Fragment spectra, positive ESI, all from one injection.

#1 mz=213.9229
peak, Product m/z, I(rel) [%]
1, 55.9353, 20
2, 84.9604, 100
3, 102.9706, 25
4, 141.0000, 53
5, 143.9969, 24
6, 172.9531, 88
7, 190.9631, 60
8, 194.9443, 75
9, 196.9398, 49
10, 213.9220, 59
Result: Likely inorganic or metal-containing ion. Observed at 3.8 min. Collision energy 30.

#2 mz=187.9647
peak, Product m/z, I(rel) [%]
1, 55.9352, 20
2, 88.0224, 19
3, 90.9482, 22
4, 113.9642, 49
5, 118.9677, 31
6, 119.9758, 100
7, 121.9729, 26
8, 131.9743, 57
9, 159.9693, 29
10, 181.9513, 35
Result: Probably not a sample metabolite as such: iron adduct ion, FeC4H6NO4+. Observed at 3.7 min. Collision energy 30.

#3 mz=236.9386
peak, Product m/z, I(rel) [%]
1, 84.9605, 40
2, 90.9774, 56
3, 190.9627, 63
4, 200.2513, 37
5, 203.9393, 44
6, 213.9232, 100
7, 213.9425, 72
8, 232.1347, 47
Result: Likely inorganic or metal-containing ion. Observed at 3.7 min. Collision energy 30.

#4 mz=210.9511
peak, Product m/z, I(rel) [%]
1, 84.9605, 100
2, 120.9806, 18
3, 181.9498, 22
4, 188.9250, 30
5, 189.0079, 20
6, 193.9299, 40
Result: Likely inorganic or metal-containing ion. Observed at 3.8 min. Collision energy 30.

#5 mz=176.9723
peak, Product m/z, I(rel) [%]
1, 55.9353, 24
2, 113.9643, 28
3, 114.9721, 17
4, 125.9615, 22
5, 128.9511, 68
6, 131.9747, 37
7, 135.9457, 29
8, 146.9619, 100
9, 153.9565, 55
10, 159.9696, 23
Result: Likely inorganic or metal-containing ion. Observed at 3.8 min. Collision energy 30.

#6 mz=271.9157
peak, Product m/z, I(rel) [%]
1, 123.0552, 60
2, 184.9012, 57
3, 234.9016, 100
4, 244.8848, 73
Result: Likely inorganic or metal-containing ion. Observed at 3.8 min. Collision energy 30.

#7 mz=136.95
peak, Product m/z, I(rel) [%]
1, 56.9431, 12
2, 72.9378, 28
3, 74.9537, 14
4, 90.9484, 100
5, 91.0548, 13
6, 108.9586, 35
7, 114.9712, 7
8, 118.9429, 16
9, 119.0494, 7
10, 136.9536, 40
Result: Likely inorganic or metal-containing ion. Observed at 3.6 min. Collision energy 30.

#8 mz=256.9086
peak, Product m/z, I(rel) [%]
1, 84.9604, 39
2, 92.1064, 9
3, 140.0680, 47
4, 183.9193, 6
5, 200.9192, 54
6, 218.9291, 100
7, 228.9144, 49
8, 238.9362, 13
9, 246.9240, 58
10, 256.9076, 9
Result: Likely inorganic or metal-containing ion. Observed at 3.8 min. Collision energy 30.

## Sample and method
Organism: Zea mays
Instrument: Thermo Q Exactive Orbitrap
Study design: Maize plants were grown under different temperature regimes (normal, hot day, hot day and hot night). Developing kernels were sampled at several days after pollination.
This injection: method: positive mode; material: Maize kernel; treatment: control temperature (normal day / normal night); time: 16 days after pollination; chromatography: Reversed phase; ACE Excel 2 C18-PFP (100 x 2.1mm, 2um)
Data set: 2014 Biotron Experiment Metabolites
Repository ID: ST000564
